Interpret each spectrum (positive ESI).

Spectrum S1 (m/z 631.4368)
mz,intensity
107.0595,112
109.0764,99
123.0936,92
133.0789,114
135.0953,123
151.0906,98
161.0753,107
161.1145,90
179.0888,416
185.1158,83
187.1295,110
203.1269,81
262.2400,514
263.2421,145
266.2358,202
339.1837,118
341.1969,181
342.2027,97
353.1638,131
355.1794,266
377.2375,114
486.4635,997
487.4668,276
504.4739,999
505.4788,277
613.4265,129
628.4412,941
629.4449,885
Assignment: Losses from the precursor: H2O to 613.4265. By mass alone: 109.0764 C6H9N2+. Elutes at 8.5 min.

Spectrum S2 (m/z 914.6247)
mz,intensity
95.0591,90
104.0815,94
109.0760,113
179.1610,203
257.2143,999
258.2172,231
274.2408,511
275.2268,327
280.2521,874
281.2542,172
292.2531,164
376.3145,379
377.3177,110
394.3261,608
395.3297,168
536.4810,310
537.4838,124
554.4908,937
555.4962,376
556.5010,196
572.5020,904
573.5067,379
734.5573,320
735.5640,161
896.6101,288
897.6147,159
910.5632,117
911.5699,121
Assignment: Losses from the precursor: H2O to 896.6101, C6H12O6 to 734.5573. By mass alone: 109.0760 C6H9N2+, 104.0815 C3H10N3O+. Elutes at 8.7 min.

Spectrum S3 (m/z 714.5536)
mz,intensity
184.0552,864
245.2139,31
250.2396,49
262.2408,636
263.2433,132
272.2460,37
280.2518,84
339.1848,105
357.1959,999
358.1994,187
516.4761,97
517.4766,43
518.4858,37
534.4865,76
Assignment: Ion formula probably C40H76NO9+. This scan alone may not settle the call. Much of the strong signal is not assigned to this ion. Elutes at 9.0 min.

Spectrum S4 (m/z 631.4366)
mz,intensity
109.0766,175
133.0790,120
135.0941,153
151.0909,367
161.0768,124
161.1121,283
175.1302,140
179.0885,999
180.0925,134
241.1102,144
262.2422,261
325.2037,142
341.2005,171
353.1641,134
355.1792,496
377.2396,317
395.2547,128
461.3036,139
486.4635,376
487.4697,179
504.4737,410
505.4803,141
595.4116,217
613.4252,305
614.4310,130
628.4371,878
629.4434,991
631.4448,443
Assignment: Losses from the precursor: H2O to 613.4252. By mass alone: 109.0766 C6H9N2+. Elutes at 8.4 min.

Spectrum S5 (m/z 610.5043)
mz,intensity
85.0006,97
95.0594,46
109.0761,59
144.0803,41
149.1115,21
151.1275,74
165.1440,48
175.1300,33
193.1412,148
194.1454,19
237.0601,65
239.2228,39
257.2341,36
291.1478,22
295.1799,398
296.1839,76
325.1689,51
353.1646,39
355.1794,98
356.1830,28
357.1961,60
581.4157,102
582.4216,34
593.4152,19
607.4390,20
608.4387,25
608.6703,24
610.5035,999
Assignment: By mass alone: 144.0803 C10H10N+, 109.0761 C6H9N2+. Elutes at 9.0 min.

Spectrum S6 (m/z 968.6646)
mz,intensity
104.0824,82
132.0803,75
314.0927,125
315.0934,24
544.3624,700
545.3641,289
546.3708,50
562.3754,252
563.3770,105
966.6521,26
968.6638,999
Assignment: By mass alone: 132.0803 C9H10N+, 104.0824 C3H10N3O+. Elutes at 8.4 min.

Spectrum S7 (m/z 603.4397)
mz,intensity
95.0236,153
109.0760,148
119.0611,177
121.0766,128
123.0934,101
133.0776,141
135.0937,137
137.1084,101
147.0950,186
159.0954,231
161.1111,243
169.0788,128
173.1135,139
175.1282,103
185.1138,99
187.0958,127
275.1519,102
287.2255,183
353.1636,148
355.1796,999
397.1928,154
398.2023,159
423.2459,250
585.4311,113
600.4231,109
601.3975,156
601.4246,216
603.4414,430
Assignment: By mass alone: 121.0766 C7H9N2+, 109.0760 C6H9N2+, 95.0236 C4H3N2O+. Elutes at 8.7 min.

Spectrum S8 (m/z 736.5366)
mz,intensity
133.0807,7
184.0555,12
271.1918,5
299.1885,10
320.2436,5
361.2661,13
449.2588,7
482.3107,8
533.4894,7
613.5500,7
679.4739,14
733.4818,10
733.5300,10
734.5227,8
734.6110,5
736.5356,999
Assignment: Ion formula probably C40H75NNaO9+. This ion alone may not settle the call. Elutes at 9.0 min.

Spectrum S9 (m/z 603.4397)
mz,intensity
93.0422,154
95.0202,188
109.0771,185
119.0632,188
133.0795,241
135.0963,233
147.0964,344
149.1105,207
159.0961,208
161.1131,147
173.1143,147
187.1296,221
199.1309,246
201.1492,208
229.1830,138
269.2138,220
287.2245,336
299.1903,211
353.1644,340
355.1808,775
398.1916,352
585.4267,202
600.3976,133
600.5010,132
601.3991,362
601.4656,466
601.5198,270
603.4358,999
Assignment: Losses from the precursor: H2O to 585.4267. Elutes at 8.6 min.

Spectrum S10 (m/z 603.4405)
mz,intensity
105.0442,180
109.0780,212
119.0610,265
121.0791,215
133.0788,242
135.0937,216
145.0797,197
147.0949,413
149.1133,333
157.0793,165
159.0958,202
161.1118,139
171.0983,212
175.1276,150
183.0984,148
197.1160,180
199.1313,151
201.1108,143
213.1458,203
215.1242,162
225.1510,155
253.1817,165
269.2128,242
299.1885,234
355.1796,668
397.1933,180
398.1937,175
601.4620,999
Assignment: By mass alone: 119.0610 C7H7N2+, 105.0442 C6H5N2+. Elutes at 8.6 min.

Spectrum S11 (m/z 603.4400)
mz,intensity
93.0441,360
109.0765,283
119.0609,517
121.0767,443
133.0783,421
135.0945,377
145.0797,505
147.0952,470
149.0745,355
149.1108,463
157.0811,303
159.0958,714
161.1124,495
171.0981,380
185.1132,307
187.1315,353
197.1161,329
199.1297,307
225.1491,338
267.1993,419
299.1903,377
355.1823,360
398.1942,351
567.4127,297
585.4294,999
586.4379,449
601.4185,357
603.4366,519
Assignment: Losses from the precursor: H2O to 585.4294. By mass alone: 119.0609 C7H7N2+, 109.0765 C6H9N2+. Elutes at 8.3 min.

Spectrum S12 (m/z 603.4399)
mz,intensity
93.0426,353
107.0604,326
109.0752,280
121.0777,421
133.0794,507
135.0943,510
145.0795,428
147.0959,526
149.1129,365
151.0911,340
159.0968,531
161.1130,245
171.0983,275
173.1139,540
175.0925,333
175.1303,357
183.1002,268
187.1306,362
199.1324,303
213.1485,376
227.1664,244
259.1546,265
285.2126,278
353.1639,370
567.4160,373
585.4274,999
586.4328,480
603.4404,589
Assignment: Losses from the precursor: H2O to 585.4274. By mass alone: 107.0604 C6H7N2+. Elutes at 8.3 min.

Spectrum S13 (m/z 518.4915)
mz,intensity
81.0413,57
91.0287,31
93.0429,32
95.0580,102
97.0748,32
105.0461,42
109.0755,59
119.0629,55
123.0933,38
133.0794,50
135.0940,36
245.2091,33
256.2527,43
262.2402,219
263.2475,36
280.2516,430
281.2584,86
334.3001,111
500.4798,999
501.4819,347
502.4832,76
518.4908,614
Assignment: Losses from the precursor: H2O to 500.4798. By mass alone: 109.0755 C6H9N2+. Elutes at 9.0 min.

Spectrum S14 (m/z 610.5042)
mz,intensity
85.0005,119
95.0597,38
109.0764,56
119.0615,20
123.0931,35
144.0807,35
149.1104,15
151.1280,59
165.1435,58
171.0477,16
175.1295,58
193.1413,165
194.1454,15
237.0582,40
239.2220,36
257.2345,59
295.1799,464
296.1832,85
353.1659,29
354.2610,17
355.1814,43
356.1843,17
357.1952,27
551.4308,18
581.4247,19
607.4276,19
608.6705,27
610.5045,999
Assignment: By mass alone: 144.0807 C10H10N+, 109.0764 C6H9N2+. Elutes at 9.0 min.

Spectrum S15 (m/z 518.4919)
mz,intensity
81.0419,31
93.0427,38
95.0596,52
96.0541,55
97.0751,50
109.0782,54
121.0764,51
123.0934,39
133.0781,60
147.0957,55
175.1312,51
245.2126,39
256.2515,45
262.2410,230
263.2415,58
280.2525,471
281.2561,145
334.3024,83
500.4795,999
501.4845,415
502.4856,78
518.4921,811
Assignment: Losses from the precursor: H2O to 500.4795. By mass alone: 121.0764 C7H9N2+. Elutes at 9.0 min.

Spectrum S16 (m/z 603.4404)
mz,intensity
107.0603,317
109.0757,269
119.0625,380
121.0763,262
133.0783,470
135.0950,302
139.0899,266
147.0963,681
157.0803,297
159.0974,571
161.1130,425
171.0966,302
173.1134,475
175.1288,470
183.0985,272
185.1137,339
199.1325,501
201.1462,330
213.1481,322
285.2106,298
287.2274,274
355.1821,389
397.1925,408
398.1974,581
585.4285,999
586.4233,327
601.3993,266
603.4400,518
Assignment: Losses from the precursor: H2O to 585.4285. By mass alone: 121.0763 C7H9N2+, 109.0757 C6H9N2+, 107.0603 C6H7N2+. Elutes at 8.3 min.

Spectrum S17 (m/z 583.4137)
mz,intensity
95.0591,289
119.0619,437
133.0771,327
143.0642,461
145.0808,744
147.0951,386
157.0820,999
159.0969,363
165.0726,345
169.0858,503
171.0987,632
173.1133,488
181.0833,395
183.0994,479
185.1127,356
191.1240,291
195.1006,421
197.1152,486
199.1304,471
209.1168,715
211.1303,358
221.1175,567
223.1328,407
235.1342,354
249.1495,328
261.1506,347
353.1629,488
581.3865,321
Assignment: Not annotated. Elutes at 8.5 min.

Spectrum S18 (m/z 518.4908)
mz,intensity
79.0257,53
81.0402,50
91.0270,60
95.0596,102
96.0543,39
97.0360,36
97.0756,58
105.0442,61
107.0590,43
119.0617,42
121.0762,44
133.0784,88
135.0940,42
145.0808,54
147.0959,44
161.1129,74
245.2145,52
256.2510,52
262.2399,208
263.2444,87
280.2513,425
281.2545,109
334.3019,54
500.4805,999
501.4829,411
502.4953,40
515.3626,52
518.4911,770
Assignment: Losses from the precursor: H2O to 500.4805. By mass alone: 105.0442 C6H5N2+, 97.0756 C5H9N2+. Elutes at 9.0 min.

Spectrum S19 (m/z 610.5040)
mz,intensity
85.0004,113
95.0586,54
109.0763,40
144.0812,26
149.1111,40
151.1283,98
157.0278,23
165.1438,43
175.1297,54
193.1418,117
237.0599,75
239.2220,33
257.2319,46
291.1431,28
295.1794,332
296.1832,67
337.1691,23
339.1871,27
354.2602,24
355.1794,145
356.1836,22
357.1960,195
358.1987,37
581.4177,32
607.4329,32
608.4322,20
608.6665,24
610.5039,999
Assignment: By mass alone: 144.0812 C10H10N+, 109.0763 C6H9N2+. Elutes at 8.9 min.

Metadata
Source: Sarcophyton glaucum
Instrument: maXis
Sample metadata: material: soft coral crude extract; latitude and longitude as deposited: 7.18 N, 134.36 E; method: C18 reverse phase, ESI positive, maXis; extract: dichloromethane-methanol (1:1); strain: S. glaucum clade F; setting: Wonder Channel
Dataset: Sarcophyton coral samples from Palau
Repository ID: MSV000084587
